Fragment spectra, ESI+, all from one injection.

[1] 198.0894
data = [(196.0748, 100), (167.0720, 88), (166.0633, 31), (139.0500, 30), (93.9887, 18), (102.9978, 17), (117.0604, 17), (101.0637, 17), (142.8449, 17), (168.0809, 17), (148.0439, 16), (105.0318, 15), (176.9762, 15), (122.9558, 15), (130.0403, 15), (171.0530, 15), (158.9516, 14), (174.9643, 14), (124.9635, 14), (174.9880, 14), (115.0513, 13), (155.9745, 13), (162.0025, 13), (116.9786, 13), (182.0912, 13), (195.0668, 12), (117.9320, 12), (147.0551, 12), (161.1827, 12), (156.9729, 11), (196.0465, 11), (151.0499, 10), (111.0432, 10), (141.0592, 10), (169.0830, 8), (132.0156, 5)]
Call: Best ion formula, uncertain: C13H12NO+. Some main peaks are unassigned, so the spectrum may be mixed. It comes off at 4.0 min.

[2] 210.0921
data = [(195.0663, 100), (167.0712, 69), (210.0916, 46, "precursor"), (196.0692, 13), (168.0750, 11), (180.0790, 6, "C13H10N+ (loss of CH2O)"), (166.0652, 6, "C12H8N+ (loss of C2H4O)"), (208.0769, 4), (139.0530, 4, "C11H7+ (loss of C3H5NO)"), (165.0706, 4), (140.0611, 4), (197.0679, 4), (118.8372, 3), (182.8198, 3), (163.8852, 3), (194.0582, 3), (50.9637, 3), (136.1177, 2), (85.9204, 2), (104.0651, 2), (167.1088, 2), (80.9790, 2), (112.9051, 2), (59.0403, 2), (128.0484, 2), (120.0402, 2), (127.9471, 2), (76.9397, 2)]
Call: Likely formula C14H11NO ([M+H]+, ion C14H12NO+). (p = 0.71). It comes off at 4.4 min.
Ranked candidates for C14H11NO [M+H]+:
10-Methyl-9(10H)-acridone, Cn1c2ccccc2c(=O)c2ccccc21 0.38
other 0.62

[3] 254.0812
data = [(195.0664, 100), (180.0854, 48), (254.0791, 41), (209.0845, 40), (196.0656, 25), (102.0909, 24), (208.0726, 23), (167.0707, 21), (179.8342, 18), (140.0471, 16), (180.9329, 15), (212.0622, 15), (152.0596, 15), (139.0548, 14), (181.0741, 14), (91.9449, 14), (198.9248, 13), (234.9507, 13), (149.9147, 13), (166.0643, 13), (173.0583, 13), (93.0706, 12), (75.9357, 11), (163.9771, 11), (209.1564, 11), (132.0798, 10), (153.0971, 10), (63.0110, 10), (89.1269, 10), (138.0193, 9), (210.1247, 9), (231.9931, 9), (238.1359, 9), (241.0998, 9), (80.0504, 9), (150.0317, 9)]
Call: Tentatively Cridanimod, O=C(O)Cn1c2ccccc2c(=O)c2ccccc21 (C15H11NO3, [M+H]+). It comes off at 3.7 min.

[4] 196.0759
data = [(196.0742, 100, "precursor"), (167.0717, 85), (166.0639, 18, "C12H8N+ (loss of CH2O)"), (155.0486, 12, "C11H7O+ (loss of C2H3N)"), (168.0734, 11), (178.0644, 9, "C13H8N+ (loss of H2O)"), (151.0531, 8, "C12H7+ (loss of CH3NO)"), (103.0381, 8), (144.0438, 6, "C9H6NO+ (loss of C4H4)"), (130.0198, 6), (104.0569, 6), (120.9533, 6), (156.9622, 5), (138.9534, 5), (140.0651, 5), (174.9852, 5), (123.1191, 5), (169.0802, 5), (65.0945, 5), (53.9460, 5), (153.0451, 5), (174.9667, 5), (177.0554, 5), (54.0777, 5), (140.0444, 4)]
Call: Ion formula C13H10NO+; adduct and structure open. (p = 0.99). It comes off at 4.0 min.
Ranked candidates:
N-phenylanthranilic acid, O=C(O)c1ccccc1Nc1ccccc1 as [M+H-H2O]+ 0.21
Acridone, O=c1c2ccccc2[nH]c2ccccc12 as [M+H]+ 0.09
other 0.70

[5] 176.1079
data = [(91.0536, 100, "C7H7+ (loss of C4H7NO)"), (92.0563, 23), (98.0586, 10, "C5H8NO+ (loss of C6H6)"), (176.1041, 7), (92.0956, 6), (59.9429, 5), (79.9736, 5), (61.0514, 5), (90.0461, 4), (134.9382, 4), (47.9324, 4)]
Call: Likely formula C11H13NO ([M+H]+, ion C11H14NO+). (p = 0.81). It comes off at 3.9 min.
Ranked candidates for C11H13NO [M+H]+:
1-benzylpyrrolidin-2-one, O=C1CCCN1Cc1ccccc1 0.26
N-benzylcyclopropanecarboxamide, O=C(NCc1ccccc1)C1CC1 0.07
other 0.67

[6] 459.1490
data = [(241.0658, 100), (242.0701, 25), (181.0453, 22, "C7H10NaO4+"), (159.0614, 14, "C5H12NaO4+"), (242.1264, 10), (110.8796, 10), (148.8732, 9), (159.0293, 8, "C6H7O5+"), (206.8738, 8), (228.8084, 7), (284.8984, 7), (412.1901, 7), (243.0689, 6, "C7H15O9+"), (330.9734, 6), (122.1536, 6), (243.9385, 6), (295.1892, 6), (84.9123, 6), (239.0898, 6), (269.1086, 6), (236.7706, 5), (238.1323, 5), (244.1593, 5), (192.9955, 5), (242.9169, 5), (244.0225, 5), (402.0459, 4), (182.0561, 4), (232.1018, 4), (233.0762, 4, "C11H14NaO4+"), (418.0580, 4), (331.1617, 4), (261.1331, 4), (424.2072, 4), (375.1883, 3), (394.9616, 3)]
Call: Ion formula C18H28NaO12+; adduct and structure open. A better scan would help confirm this. (p = 0.94). It comes off at 3.6 min.

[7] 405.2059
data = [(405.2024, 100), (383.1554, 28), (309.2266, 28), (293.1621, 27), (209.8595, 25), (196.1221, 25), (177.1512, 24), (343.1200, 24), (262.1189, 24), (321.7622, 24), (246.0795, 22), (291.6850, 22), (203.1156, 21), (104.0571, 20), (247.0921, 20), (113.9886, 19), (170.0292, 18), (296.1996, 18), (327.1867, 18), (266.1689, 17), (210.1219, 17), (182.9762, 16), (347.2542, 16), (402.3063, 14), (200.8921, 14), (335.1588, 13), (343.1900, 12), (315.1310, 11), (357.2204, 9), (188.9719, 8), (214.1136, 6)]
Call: Best ion formula, uncertain: C24H30NaO4+. This ion alone may not settle the call. Some main peaks are unassigned, so the spectrum may be mixed. It comes off at 6.8 min.

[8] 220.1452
data = [(161.0696, 100, "C9H9N2O+ (loss of C3H9N)"), (106.0659, 45, "C7H8N+"), (118.0645, 40, "C8H8N+"), (135.0908, 33, "C8H11N2+ (loss of C4H7NO)"), (118.0493, 31), (133.0696, 31), (103.0164, 28), (147.0538, 26, "C8H7N2O+ (loss of C4H11N)"), (93.0531, 25), (104.0473, 22, "C7H6N+"), (104.0244, 21), (119.0696, 20), (191.1061, 18), (146.0622, 17), (178.0976, 16, "C9H12N3O+ (loss of C3H6)"), (132.0818, 15, "C9H10N+ (loss of C3H8N2O)"), (189.0994, 15, "C11H13N2O+ (loss of CH5N)"), (47.9420, 14), (202.0753, 14), (107.8635, 14), (162.0791, 14), (163.0993, 13), (45.9685, 13), (93.9577, 13), (103.0406, 13), (136.0926, 13), (148.0656, 13), (131.8372, 13), (90.0461, 12), (98.9696, 12), (115.0497, 12), (130.0251, 12), (151.0620, 12), (175.0747, 12), (98.9874, 12), (134.0933, 12)]
Call: Best ion formula, uncertain: C12H18N3O+. The call may need more than this one scan. (p = 0.77). It comes off at 3.6 min.
Ranked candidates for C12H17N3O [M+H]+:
4-[(methylhydrazinylidene)methyl]-N-propan-2-ylbenzamide, CNN=Cc1ccc(C(=O)NC(C)C)cc1 0.35
other 0.65

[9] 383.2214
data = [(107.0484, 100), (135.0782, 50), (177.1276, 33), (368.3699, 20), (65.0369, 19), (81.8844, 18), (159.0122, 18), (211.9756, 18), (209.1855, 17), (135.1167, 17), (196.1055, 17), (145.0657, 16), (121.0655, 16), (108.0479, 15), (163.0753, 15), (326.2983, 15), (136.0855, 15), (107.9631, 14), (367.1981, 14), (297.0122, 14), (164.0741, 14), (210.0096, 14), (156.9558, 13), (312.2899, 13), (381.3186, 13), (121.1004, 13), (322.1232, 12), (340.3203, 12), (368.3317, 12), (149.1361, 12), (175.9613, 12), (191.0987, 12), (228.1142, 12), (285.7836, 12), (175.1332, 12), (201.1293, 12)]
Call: Likely Hexestrol dipropionate, CCC(=O)Oc1ccc(C(CC)C(CC)c2ccc(OC(=O)CC)cc2)cc1 (C24H30O4, [M+H]+). Some main peaks are unassigned, so the spectrum may be mixed. It comes off at 6.8 min.

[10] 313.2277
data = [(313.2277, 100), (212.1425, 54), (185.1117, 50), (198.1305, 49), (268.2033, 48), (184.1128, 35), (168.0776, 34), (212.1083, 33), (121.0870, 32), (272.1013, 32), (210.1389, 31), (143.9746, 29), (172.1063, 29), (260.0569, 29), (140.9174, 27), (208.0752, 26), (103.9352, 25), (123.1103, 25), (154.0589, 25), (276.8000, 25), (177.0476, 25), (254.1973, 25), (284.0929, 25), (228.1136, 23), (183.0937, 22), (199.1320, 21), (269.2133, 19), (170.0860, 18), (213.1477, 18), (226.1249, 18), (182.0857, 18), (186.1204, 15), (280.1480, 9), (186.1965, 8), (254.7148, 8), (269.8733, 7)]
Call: Best ion formula, uncertain: C20H29N2O+. This ion alone may not settle the call. Some main peaks are unassigned, so the spectrum may be mixed. It comes off at 4.1 min.

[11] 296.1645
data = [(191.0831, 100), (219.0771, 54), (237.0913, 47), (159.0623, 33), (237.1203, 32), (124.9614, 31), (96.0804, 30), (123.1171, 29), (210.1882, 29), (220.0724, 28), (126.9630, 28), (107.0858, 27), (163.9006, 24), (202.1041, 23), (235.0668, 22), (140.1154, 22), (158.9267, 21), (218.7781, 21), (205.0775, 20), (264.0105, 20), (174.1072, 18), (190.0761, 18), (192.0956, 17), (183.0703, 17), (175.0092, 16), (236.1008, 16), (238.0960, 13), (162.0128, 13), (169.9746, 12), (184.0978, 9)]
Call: Tentatively CCCN1CCc2cccc3c2C1Cc1ccc(O)c(O)c1-3 (C19H21NO2, [M+H]+). Some main peaks are unassigned, so the spectrum may be mixed. It comes off at 3.7 min.

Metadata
Mass spectrometer: maXis
Study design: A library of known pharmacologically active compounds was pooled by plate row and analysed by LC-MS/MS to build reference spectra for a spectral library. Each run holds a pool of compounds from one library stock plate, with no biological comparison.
Run type: standard
Extract: methanol
Dose: 10 µM
Project: NIH Pharmacologically Active Library
